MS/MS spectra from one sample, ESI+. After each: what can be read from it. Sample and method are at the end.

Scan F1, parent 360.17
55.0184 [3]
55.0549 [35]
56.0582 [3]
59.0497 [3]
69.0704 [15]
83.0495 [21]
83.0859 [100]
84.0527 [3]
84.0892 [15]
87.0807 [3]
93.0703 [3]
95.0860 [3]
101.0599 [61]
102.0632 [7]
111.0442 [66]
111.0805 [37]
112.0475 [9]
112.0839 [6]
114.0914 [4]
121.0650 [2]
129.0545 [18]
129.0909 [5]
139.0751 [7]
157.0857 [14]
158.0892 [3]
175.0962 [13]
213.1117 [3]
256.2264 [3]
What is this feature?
Low-mass fragments fit 101.0599 C5H9O2+, 83.0859 C6H11+, 83.0495 C5H7O+, 69.0704 C5H9+, 55.0549 C4H7+. Eluted at 2.7 min.

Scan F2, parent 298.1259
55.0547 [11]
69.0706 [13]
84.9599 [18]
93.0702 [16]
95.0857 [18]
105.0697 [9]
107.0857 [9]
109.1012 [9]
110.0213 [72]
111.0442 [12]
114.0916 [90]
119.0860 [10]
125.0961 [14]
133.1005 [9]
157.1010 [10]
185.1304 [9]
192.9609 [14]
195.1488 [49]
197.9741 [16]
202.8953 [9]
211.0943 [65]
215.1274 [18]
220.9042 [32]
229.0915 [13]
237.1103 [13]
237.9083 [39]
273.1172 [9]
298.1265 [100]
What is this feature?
Low-mass fragments fit 157.1010 C12H13+, 119.0860 C9H11+, 114.0916 C6H12NO+, 111.0442 C6H7O2+, 109.1012 C8H13+, 107.0857 C8H11+, 105.0697 C8H9+, 95.0857 C7H11+, 93.0702 C7H9+, 69.0706 C5H9+, 55.0547 C4H7+. Eluted at 2.7 min.

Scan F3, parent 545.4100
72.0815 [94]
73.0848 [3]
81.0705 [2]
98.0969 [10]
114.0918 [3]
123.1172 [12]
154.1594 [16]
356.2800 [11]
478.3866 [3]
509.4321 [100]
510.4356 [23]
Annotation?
Low-mass fragments fit 154.1594 C10H20N+, 98.0969 C6H12N+, 72.0815 C4H10N+. Eluted at 2.7 min.

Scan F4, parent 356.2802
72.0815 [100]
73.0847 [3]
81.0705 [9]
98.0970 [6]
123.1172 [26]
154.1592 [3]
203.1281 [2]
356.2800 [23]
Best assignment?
Low-mass fragments fit 98.0970 C6H12N+, 81.0705 C6H9+, 72.0815 C4H10N+. Eluted at 2.7 min.

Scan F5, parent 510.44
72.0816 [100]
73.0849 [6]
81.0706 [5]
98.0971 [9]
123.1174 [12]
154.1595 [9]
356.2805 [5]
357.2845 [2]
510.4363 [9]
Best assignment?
Low-mass fragments fit 154.1595 C10H20N+, 98.0971 C6H12N+, 81.0706 C6H9+, 72.0816 C4H10N+. Eluted at 2.7 min.

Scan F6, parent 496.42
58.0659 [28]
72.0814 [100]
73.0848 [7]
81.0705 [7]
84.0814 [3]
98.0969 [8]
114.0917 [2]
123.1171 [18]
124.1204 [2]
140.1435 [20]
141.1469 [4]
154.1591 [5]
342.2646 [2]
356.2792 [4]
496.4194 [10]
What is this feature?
C29H55N2O4+; most likely C29H54N2O4 as [M+H]+. No structure assigned. What was isolated is the M+1 isotope of that ion. Confidence 0.76. Eluted at 2.7 min.

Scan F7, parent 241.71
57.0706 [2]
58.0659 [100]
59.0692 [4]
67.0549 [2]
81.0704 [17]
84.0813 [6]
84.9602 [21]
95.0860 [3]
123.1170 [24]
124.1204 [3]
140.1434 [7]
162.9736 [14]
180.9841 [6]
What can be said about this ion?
No confident match or formula. Eluted at 2.7 min.

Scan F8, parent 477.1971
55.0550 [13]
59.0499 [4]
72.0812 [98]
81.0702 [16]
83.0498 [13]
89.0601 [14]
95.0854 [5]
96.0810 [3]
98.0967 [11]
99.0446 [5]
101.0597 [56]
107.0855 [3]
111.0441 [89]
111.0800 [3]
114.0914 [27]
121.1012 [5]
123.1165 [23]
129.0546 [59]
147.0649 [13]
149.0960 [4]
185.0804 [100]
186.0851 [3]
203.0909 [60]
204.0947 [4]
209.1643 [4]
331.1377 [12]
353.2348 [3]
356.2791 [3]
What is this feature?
Low-mass fragments fit 98.0967 C6H12N+, 89.0601 C4H9O2+, 83.0498 C5H7O+, 81.0702 C6H9+, 72.0812 C4H10N+, 55.0550 C4H7+. Eluted at 2.8 min.

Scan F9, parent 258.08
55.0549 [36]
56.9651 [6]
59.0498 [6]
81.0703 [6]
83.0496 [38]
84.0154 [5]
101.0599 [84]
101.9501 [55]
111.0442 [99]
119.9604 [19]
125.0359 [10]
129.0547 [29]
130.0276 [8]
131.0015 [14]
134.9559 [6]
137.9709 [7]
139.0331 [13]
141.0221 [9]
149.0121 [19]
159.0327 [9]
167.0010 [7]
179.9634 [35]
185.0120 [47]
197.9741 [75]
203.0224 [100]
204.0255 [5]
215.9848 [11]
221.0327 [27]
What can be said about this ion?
Low-mass fragments fit 111.0442 C6H7O2+, 101.0599 C5H9O2+, 83.0496 C5H7O+, 81.0703 C6H9+, 59.0498 C3H7O+, 55.0549 C4H7+. Eluted at 2.8 min.

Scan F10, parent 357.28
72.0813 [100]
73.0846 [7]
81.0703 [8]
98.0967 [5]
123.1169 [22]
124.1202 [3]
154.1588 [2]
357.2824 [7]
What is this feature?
Low-mass fragments fit 98.0967 C6H12N+, 81.0703 C6H9+, 72.0813 C4H10N+. Eluted at 2.8 min.

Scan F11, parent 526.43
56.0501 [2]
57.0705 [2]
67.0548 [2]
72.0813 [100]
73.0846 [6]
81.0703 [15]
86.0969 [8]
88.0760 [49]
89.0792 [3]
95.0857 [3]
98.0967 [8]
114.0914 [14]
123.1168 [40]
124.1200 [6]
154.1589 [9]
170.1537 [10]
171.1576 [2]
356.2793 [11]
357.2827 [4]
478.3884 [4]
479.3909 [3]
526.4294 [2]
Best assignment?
C30H57N2O5+; most likely C30H56N2O5 as [M+H]+. No structure assigned. What was isolated is the M+1 isotope of that ion. Confidence 0.85. Eluted at 2.8 min.

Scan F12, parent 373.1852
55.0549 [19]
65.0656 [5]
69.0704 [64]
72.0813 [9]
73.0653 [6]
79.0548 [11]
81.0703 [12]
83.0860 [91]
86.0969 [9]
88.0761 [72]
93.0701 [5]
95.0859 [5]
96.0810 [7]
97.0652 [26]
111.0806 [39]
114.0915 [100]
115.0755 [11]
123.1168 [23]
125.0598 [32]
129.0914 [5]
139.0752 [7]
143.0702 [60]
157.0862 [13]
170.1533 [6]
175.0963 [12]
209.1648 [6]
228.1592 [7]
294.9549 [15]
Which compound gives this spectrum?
Low-mass fragments fit 157.0862 C8H13O3+, 115.0755 C6H11O2+, 114.0915 C6H12NO+, 111.0806 C7H11O+, 97.0652 C6H9O+, 96.0810 C6H10N+, 93.0701 C7H9+, 88.0761 C4H10NO+, 86.0969 C5H12N+, 83.0860 C6H11+, 81.0703 C6H9+, 79.0548 C6H7+, 73.0653 C4H9O+, 72.0813 C4H10N+, 69.0704 C5H9+, 55.0549 C4H7+. Eluted at 2.9 min.

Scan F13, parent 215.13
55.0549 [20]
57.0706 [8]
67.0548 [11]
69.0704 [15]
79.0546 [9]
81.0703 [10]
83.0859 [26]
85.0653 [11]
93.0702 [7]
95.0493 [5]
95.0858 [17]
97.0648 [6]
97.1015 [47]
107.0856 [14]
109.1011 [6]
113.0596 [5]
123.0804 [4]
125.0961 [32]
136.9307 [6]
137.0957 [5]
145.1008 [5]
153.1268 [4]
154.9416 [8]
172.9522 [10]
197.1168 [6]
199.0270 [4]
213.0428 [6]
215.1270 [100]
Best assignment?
Low-mass fragments fit 145.1008 C11H13+, 109.1011 C8H13+, 107.0856 C8H11+, 97.1015 C7H13+, 95.0858 C7H11+, 93.0702 C7H9+, 85.0653 C5H9O+, 83.0859 C6H11+, 81.0703 C6H9+, 79.0546 C6H7+, 69.0704 C5H9+, 67.0548 C5H7+, 57.0706 C4H9+, 55.0549 C4H7+. Eluted at 2.9 min.

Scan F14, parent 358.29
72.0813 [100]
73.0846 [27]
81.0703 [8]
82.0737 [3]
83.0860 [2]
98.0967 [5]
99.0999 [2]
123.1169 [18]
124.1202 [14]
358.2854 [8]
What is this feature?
Low-mass fragments fit 98.0967 C6H12N+, 81.0703 C6H9+, 72.0813 C4H10N+. Eluted at 2.9 min.

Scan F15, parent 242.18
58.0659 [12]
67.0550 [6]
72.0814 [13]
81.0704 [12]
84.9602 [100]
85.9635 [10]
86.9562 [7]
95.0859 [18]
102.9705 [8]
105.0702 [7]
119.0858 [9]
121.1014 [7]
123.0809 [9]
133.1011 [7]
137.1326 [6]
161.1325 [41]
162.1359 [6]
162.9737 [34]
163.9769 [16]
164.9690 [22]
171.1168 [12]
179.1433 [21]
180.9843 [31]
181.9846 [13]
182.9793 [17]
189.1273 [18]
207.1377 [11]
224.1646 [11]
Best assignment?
Not annotated. Eluted at 2.9 min.

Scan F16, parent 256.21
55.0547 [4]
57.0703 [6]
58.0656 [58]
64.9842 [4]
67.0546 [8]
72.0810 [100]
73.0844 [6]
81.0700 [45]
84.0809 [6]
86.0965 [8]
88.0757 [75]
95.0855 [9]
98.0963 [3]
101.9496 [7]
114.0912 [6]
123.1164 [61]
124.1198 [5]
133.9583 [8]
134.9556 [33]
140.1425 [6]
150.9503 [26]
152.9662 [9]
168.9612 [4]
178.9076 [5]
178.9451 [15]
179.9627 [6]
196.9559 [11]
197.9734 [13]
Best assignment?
Low-mass fragments fit 95.0855 C7H11+, 86.0965 C5H12N+, 84.0809 C5H10N+, 81.0700 C6H9+, 72.0810 C4H10N+, 67.0546 C5H7+, 58.0656 C3H8N+, 57.0703 C4H9+. Eluted at 2.9 min.

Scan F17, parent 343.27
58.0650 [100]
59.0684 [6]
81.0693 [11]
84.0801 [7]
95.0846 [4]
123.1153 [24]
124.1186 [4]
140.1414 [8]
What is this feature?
Low-mass fragments fit 81.0693 C6H9+, 58.0650 C3H8N+. Eluted at 2.9 min.

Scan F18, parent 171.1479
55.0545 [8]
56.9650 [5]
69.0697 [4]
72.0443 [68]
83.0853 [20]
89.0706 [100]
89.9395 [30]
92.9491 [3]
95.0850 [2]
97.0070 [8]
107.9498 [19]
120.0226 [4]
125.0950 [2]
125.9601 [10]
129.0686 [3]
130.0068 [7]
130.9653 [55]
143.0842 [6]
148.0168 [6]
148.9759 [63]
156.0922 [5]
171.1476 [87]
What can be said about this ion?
Low-mass fragments fit 89.0706 C3H9N2O+, 83.0853 C6H11+, 72.0443 C3H6NO+, 55.0545 C4H7+. Eluted at 2.9 min.

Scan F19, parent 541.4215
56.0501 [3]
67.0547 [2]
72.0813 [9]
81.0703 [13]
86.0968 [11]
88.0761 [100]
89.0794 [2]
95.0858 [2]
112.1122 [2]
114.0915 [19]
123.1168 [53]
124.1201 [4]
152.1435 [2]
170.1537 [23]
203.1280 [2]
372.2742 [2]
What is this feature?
Low-mass fragments fit 88.0761 C4H10NO+, 86.0968 C5H12N+, 81.0703 C6H9+, 72.0813 C4H10N+. Eluted at 3.0 min.

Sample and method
Species: Euphorbiaceae
MS platform: Q-Exactive Plus
Preparation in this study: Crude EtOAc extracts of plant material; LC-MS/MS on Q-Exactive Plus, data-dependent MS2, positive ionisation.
Method: Q-Exactive Plus, ddMS2, positive mode
Setting: New Caledonia
Extract: ethyl acetate
Material: plant crude extract
Project: New Caledonian Euphorbiaceae part2
